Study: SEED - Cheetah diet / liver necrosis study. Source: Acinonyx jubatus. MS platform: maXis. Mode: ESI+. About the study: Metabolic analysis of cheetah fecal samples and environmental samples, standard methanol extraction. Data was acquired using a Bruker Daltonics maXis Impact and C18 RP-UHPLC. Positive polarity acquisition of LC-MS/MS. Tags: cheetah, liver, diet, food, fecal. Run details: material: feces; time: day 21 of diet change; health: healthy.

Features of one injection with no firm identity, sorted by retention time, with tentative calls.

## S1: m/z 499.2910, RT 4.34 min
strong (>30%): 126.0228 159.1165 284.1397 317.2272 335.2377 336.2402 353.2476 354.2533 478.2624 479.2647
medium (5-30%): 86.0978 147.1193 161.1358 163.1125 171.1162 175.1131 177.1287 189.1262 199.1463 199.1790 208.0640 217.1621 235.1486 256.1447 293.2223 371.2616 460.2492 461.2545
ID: By mass alone: 86.0978 C5H12N+. Often a marker: 86.0978 (leucine or isoleucine immonium); isomers are possible.

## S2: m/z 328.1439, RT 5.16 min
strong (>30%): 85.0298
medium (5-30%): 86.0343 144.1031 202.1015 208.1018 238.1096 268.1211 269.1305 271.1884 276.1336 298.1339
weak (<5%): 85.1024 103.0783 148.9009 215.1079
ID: Losses from the precursor: CH2O to 298.1339. By mass alone: 144.1031 C7H14NO2+, 85.0298 C4H5O2+.

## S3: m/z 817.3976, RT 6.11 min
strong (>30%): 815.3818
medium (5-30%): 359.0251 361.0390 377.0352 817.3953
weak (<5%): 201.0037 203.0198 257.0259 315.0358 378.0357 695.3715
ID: The ion is C41H62NaO15+.
